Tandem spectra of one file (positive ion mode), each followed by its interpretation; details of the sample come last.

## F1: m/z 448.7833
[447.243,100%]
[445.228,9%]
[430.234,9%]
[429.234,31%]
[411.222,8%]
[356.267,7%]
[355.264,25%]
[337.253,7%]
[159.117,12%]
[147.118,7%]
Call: By mass alone: 159.117 C12H15+, 147.118 C11H15+. RT = 315 s

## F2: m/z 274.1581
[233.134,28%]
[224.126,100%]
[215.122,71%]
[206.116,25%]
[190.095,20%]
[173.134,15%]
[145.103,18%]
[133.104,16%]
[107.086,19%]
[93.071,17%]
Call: Best ion formula, uncertain: C20H20N+. The call may need more than this one scan. Much of the strong signal is not assigned to this ion. RT = 313 s

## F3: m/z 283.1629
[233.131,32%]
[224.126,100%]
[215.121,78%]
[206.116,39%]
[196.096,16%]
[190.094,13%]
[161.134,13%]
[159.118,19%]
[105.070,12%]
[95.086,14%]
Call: By mass alone: 95.086 C7H11+. RT = 314 s

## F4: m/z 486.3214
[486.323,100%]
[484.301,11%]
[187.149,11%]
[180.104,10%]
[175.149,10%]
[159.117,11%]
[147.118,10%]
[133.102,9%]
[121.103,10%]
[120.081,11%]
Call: Best ion formula, uncertain: C29H44NO5+. A better scan would help confirm this. Estimated probability 0.70. RT = 273 s.
Peak assignments: m/z 486.323 C29H44NO5+ (precursor) | m/z 187.149 C14H19+ | m/z 175.149 C13H19+ | m/z 159.117 C12H15+ | m/z 147.118 C11H15+ | m/z 133.102 C10H13+ | m/z 120.081 C8H10N+

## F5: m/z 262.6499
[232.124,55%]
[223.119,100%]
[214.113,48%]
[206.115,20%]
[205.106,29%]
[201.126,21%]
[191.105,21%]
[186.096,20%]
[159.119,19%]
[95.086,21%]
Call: No annotation. RT = 312 s

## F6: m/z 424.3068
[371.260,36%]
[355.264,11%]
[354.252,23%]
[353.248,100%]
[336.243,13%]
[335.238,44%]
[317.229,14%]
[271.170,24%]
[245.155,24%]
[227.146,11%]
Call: [M+NH4]+ of C24H38O5; best candidate, uncertain: 7-Ketodeoxycholic acid, CC(CCC(=O)O)C1CCC2C3C(=O)CC4CC(O)CCC4(C)C3CC(O)C12C. Estimated probability 0.66. RT = 311 s.
Peak assignments: m/z 371.260 C24H35O3+ | m/z 353.248 C24H33O2+ | m/z 335.238 C24H31O+ | m/z 227.146 C16H19O+
Ranked candidates for C24H38O5 [M+NH4]+: 7-Ketodeoxycholic acid, CC(CCC(=O)O)C1CCC2C3C(=O)CC4CC(O)CCC4(C)C3CC(O)C12C: 66% | not listed: 34%

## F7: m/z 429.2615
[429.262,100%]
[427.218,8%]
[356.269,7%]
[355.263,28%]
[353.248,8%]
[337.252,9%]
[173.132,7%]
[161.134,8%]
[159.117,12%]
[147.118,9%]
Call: C24H38NaO5+; most likely C24H38O5 as [M+Na]+. No structure assigned. Estimated probability 0.77. RT = 312 s.
Peak assignments: m/z 429.262 C24H38NaO5+ (precursor) | m/z 355.263 C22H36NaO2+ | m/z 161.134 C12H17+ | m/z 159.117 C12H15+ | m/z 147.118 C11H15+

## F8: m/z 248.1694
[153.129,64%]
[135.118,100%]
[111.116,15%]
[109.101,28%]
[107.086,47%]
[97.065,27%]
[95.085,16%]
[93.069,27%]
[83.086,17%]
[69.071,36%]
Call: Ranked ion formulas (unconfirmed): C12H26NO2S+ (score 0.72, explains 80%). The first would be C12H25NO2S as [M+H]+. Assuming C12H26NO2S+: peaks explained: 153.129 C10H17O+, 135.118 C10H15+, 111.116 C8H15+, 109.101 C8H13+, 107.086 C8H11+, 97.065 C6H9O+, 93.069 C7H9+, 83.086 C6H11+, 69.071 C5H9+. RT = 279 s

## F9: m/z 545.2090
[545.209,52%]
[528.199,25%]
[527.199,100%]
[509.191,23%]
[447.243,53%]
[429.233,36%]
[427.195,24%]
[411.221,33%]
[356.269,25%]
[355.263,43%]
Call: Ranked ion formulas (unconfirmed): C26H33N4O7S+ (score 0.15, explains 78%). Precursor loses H2O to 527.199. RT = 296 s

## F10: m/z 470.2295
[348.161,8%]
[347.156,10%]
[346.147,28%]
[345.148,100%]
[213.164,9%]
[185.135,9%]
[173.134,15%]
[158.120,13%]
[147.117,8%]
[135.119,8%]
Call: By mass alone: 173.134 C13H17+, 147.117 C11H15+. RT = 276 s

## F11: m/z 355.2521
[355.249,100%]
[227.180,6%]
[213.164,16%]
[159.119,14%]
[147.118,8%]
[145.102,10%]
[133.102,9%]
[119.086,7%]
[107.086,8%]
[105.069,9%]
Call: Ranked ion formulas (unconfirmed): C19H36N2O2P+ (score 0.27, explains 82%). By mass alone: 147.118 C11H15+, 145.102 C11H13+, 133.102 C10H13+, 119.086 C9H11+, 107.086 C8H11+. RT = 294 s

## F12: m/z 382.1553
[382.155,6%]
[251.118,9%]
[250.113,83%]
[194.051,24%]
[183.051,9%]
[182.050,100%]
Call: Likely CSc1nc(NCC=C(C)C)c2ncn(C3OC(CO)C(O)C3O)c2n1 (C16H23N5O4S, [M+H]+). Estimated probability 0.75. RT = 289 s.
Peak assignments: m/z 382.155 C16H24N5O4S+ (precursor) | m/z 250.113 C11H16N5S+ (*n1cnc2c(NCC=C(C)C)nc(SC)nc21) | m/z 194.051 C7H8N5S+
Ranked candidates for C16H23N5O4S [M+H]+: CSc1nc(NCC=C(C)C)c2ncn(C3OC(CO)C(O)C3O)c2n1: 75% | not listed: 25%

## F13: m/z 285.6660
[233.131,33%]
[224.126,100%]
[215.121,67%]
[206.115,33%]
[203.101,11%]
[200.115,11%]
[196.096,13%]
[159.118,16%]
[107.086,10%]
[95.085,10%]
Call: Unassigned. RT = 316 s

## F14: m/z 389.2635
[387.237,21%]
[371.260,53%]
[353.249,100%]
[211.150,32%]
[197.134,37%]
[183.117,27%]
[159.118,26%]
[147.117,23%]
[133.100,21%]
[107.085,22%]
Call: By mass alone: 159.118 C12H15+, 147.117 C11H15+. RT = 271 s

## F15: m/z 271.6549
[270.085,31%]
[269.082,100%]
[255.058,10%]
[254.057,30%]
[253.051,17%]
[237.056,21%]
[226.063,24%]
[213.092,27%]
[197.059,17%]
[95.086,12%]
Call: No confident match or formula. RT = 302 s

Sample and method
Sample origin: Mus musculus
Acquired on: maXis
Preparation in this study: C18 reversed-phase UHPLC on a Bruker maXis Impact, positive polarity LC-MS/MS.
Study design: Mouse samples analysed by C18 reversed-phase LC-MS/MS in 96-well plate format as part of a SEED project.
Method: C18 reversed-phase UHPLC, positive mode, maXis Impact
Project: SEED - select analysis files
